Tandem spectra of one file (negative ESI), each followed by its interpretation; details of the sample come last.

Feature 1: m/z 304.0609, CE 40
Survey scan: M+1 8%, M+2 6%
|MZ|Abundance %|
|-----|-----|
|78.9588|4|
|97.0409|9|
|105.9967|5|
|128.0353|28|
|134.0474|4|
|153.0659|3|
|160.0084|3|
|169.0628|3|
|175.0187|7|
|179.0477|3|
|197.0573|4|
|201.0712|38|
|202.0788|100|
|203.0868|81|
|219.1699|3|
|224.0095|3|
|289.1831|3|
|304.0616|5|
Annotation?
Small ions: 128.0353 C5H6NO3-, 97.0409 C4H5N2O-. RT 379 s.

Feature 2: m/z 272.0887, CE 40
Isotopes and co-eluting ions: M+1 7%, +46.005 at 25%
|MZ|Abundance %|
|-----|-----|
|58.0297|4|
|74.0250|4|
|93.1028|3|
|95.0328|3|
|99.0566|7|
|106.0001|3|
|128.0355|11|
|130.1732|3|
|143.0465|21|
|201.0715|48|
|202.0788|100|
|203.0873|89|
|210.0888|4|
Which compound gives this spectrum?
Ion formula probably C10H14N3O6-. The call may need more than this one scan. Some main peaks are unassigned, so the spectrum may be mixed. RT 379 s.

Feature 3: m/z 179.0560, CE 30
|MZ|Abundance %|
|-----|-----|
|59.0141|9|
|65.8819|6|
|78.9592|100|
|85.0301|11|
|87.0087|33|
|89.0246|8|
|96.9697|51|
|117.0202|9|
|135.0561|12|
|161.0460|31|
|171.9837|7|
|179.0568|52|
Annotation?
Ion formula C6H11O6-; adduct and structure open. Some main peaks are unassigned, so the spectrum may be mixed. The spectrum may be mixed. RT 380 s.

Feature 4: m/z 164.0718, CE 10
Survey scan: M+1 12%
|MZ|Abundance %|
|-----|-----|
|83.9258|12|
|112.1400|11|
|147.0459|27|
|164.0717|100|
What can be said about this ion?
C9H10NO2-; most likely C9H11NO2 as [M-H]-. No structure assigned. (p = 0.90). RT 380 s.
Peak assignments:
  m/z 164.0717 C9H10NO2- precursor
  m/z 147.0459 C9H7O2- (loss of NH3)
Possible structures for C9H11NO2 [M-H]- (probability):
  4-(2-aminocyclopropyl)benzene-1,3-diol, NC1CC1c1ccc(O)cc1O 0.06
  Phenylalanine, NC(Cc1ccccc1)C(=O)O 0.04
  2-[(1R)-1-aminoprop-2-enyl]benzene-1,4-diol, C=CC(N)c1cc(O)ccc1O 0.03
  other 0.87

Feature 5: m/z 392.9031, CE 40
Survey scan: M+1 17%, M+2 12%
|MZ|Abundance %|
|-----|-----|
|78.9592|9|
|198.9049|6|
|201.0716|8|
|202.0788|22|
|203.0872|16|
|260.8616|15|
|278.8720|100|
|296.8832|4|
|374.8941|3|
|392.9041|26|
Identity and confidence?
Likely inorganic or metal-containing ion. This scan alone may not settle the call. (p = 0.78). RT 380 s.

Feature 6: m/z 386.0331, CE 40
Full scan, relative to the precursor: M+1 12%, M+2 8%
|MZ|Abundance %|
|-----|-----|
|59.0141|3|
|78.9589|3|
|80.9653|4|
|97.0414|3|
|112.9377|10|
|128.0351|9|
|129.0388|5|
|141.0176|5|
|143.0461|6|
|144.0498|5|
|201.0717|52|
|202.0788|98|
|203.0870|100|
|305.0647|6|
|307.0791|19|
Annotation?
Small ions: 143.0461 C5H7N2O3-, 128.0351 C5H6NO3-. RT 380 s.

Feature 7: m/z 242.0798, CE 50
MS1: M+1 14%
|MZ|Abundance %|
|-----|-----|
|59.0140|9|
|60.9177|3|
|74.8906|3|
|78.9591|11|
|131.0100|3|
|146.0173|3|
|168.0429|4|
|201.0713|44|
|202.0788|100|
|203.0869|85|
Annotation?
Ion formula probably C7H17NO6P-. The call may need more than this one scan. Some main peaks are unassigned, so the spectrum may be mixed. RT 381 s.

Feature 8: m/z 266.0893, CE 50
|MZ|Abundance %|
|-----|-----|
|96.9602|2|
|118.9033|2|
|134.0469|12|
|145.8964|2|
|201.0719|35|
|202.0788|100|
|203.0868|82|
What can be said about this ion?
Ion formula probably C10H12N5O4-. Some main peaks are unassigned, so the spectrum may be mixed. RT 382 s.

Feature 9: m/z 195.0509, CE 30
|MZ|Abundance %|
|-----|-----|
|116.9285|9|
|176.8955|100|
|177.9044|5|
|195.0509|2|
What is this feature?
Ion formula probably C6H11O7-. The spectrum may be mixed. RT 382 s.

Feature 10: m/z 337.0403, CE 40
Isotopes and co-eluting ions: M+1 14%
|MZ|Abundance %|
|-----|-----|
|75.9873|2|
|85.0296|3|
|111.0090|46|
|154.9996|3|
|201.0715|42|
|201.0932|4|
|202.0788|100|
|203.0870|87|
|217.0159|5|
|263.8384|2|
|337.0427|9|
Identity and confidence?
Tentative formulas, best first: C17H15Cl2O3- (79% of fragment height). Small ions: 111.0090 C5H3O3-. RT 382 s.

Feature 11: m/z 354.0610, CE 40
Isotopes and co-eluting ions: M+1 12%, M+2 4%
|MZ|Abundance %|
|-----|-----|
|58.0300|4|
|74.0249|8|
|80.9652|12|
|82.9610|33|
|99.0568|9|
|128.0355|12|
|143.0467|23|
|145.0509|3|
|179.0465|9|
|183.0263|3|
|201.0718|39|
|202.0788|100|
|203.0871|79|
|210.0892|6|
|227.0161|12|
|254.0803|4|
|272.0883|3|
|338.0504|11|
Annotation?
[M-H]- of C10H17N3O9S; a weak lead is Glutathionesulfonic acid, NC(CCC(=O)NC(CS(=O)(=O)O)C(=O)NCC(=O)O)C(=O)O or something close to it. (p = 0.65). RT 383 s.
Peak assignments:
  m/z 227.0161 C4H7N2O9-
  m/z 210.0892 C9H12N3O3-
  m/z 179.0465 C8H7N2O3-
  m/z 143.0467 C5H7N2O3-
  m/z 128.0355 C5H6NO3-
  m/z 99.0568 C4H7N2O-
  m/z 80.9652 HO3S-
  m/z 74.0249 C2H4NO2-
Possible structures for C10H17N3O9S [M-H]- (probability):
  Glutathionesulfonic acid, NC(CCC(=O)NC(CS(=O)(=O)O)C(=O)NCC(=O)O)C(=O)O 0.65
  other 0.35

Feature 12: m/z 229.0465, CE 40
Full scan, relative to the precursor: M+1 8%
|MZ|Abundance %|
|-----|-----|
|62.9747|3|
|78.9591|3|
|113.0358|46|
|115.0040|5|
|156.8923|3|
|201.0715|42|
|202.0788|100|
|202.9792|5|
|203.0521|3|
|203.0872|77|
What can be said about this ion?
C8H9N2O6-; most likely C8H10N2O6 as [M-H]-. No structure assigned. Some main peaks are unassigned, so the spectrum may be mixed. RT 383 s.

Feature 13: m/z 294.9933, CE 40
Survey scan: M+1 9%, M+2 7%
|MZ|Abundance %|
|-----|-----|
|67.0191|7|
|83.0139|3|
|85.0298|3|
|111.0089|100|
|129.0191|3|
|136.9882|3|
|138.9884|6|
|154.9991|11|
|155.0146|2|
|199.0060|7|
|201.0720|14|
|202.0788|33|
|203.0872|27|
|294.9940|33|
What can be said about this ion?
Small ions: 111.0089 C5H3O3-, 67.0191 C4H3O-. RT 384 s.

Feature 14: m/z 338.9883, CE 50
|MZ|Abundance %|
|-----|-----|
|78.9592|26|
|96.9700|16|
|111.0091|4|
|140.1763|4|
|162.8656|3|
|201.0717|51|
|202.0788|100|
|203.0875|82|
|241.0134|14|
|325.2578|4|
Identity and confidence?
Ion formula probably C6H13O12P2-. Some main peaks are unassigned, so the spectrum may be mixed. RT 384 s.

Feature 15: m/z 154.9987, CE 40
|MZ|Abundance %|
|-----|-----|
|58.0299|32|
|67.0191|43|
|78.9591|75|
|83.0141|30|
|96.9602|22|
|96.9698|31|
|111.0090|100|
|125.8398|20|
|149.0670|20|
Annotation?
[M-H]- of C6H4O5; best candidate, uncertain: 2,5-Furandicarboxylic acid, O=C(O)c1ccc(C(=O)O)o1. The spectrum may be mixed. RT 384 s.

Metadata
Mass spectrometer: Thermo Orbitrap Exploris 120
Run type: pooled QC
Sample: material: Tumor cells; chromatography: HILIC; Atlantis Premier BEH Z-HILIC Column (2.1 × 100 mm, 1.7 μm)
Data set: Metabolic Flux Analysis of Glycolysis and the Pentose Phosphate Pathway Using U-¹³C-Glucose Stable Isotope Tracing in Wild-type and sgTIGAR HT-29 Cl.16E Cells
